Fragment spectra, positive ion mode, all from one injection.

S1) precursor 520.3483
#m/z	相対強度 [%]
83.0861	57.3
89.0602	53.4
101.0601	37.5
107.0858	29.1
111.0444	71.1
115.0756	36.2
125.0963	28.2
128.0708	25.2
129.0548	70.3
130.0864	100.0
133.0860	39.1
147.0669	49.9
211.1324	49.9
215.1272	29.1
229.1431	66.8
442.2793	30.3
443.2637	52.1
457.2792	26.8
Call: Composition C26H50NO9+; not identified further. A better scan would help confirm this. Confidence 0.94. tR 4.7 min.
Assigned peaks: 83.0861 C6H11+; 89.0602 C4H9O2+; 101.0601 C5H9O2+; 107.0858 C8H11+; 111.0444 C6H7O2+; 115.0756 C6H11O2+; 129.0548 C6H9O3+; 211.1324 C12H19O3+; 215.1272 C11H19O4+; 229.1431 C12H21O4+; 442.2793 C23H40NO7+ loss of C3H10O2; 443.2637 C23H39O8+ loss of C3H11NO; 457.2792 C24H41O8+ loss of C2H9NO

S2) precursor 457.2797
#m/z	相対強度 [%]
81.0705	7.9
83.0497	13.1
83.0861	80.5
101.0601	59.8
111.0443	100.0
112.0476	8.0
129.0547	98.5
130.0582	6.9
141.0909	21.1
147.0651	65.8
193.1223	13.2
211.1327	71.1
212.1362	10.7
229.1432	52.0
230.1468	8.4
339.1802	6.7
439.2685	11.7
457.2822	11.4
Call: Best ion formula, uncertain: C24H41O8+. A better scan would help confirm this. Confidence 0.80. tR 4.7 min.
Assigned peaks: 81.0705 C6H9+; 83.0497 C5H7O+; 83.0861 C6H11+; 101.0601 C5H9O2+; 111.0443 C6H7O2+; 129.0547 C6H9O3+; 141.0909 C8H13O2+; 147.0651 C6H11O4+; 193.1223 C12H17O2+; 211.1327 C12H19O3+; 229.1432 C12H21O4+; 339.1802 C18H27O6+ loss of C6H14O2; 439.2685 C24H39O7+ loss of H2O; 457.2822 C24H41O8+ (precursor)

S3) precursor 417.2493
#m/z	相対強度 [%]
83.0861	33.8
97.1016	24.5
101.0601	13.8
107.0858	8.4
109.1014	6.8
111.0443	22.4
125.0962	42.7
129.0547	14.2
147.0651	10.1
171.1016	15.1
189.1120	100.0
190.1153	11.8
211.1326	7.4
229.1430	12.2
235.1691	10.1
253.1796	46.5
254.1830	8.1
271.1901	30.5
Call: Candidate ion formulas, none certain: C21H37O8+ (93% of fragment height); C22H33N4O4+ (93% of fragment height). If right, neutral C21H36O8, [M+H]+. Under C21H37O8+: fragments: 271.1901 C15H27O4+, 253.1796 C15H25O3+, 235.1691 C15H23O2+, 229.1430 C12H21O4+, 211.1326 C12H19O3+, 189.1120 C9H17O4+, 171.1016 C9H15O3+, 147.0651 C6H11O4+, 129.0547 C6H9O3+, 111.0443 C6H7O2+, 109.1014 C8H13+, 107.0858 C8H11+, 101.0601 C5H9O2+, 97.1016 C7H13+, 83.0861 C6H11+. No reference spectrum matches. tR 4.7 min.

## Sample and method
Listed for the study as a whole: Homo sapiens, environmental samples
Instrument: Orbitrap (Q-Exactive)
Study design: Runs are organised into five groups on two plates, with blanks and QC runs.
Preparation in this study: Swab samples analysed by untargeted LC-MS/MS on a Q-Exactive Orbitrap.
Material: swab
Repository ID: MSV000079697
